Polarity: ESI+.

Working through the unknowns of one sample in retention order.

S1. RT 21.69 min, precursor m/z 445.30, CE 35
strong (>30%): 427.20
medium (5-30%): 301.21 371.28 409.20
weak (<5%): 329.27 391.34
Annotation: Best ion formula, uncertain: C27H41O5+. The call may need more than this one scan.

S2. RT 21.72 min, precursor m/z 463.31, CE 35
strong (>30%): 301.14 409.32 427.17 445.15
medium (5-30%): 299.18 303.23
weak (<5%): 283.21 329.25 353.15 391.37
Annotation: Best ion formula, uncertain: C27H43O6+. The call may need more than this one scan.

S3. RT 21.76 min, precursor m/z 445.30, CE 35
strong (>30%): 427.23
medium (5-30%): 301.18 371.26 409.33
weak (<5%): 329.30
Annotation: Best ion formula, uncertain: C27H41O5+. The call may need more than this one scan.

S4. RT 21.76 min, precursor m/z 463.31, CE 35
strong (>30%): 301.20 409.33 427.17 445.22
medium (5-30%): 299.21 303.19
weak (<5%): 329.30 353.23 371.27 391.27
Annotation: Best ion formula, uncertain: C27H43O6+. The call may need more than this one scan.

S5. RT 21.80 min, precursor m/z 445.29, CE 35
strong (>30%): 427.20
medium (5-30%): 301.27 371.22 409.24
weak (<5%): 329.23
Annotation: Best ion formula, uncertain: C27H41O5+. The call may need more than this one scan.

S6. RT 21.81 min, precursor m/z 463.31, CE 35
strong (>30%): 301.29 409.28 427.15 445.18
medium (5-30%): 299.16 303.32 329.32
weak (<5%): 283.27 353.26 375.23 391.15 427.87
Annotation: Best ion formula, uncertain: C27H43O6+. The call may need more than this one scan.

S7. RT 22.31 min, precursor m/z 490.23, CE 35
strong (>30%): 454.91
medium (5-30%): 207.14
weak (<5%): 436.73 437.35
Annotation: Best ion formula, uncertain: C22H36NO11+. The call may need more than this one scan.

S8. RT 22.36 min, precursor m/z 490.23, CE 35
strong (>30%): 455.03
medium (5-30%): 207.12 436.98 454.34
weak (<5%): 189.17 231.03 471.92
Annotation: Best ion formula, uncertain: C22H36NO11+. The call may need more than this one scan.

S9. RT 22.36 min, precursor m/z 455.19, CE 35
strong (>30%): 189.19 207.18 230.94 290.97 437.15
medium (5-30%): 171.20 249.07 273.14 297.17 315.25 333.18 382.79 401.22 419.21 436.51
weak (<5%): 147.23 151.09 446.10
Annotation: Best ion formula, uncertain: C22H31O10+. The call may need more than this one scan.

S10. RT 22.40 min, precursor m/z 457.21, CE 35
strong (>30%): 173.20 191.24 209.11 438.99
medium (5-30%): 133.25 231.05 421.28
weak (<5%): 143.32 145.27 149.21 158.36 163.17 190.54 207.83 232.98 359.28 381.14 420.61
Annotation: Best ion formula, uncertain: C22H33O10+. The call may need more than this one scan.

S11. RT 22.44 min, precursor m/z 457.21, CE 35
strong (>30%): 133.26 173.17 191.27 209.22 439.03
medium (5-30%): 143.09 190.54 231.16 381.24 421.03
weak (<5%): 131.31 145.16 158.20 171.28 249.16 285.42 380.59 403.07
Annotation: Best ion formula, uncertain: C22H33O10+. The call may need more than this one scan.

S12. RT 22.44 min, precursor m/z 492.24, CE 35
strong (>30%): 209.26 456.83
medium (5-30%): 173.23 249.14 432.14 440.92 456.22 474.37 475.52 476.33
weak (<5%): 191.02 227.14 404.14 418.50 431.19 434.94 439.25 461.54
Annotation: Best ion formula, uncertain: C22H38NO11+. The call may need more than this one scan.

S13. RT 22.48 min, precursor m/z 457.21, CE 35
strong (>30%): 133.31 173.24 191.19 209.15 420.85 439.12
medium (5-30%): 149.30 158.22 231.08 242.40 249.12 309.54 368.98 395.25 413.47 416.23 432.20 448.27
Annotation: Best ion formula, uncertain: C22H33O10+. The call may need more than this one scan.

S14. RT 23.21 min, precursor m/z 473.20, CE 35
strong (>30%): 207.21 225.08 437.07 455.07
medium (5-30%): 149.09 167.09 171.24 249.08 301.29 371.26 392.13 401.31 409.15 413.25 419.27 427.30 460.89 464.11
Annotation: Best ion formula, uncertain: C22H33O11+. The call may need more than this one scan.

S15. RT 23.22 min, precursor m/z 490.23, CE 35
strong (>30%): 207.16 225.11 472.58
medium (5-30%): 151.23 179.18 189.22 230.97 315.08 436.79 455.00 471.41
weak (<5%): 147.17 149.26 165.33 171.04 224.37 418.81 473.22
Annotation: Best ion formula, uncertain: C22H36NO11+. The call may need more than this one scan.
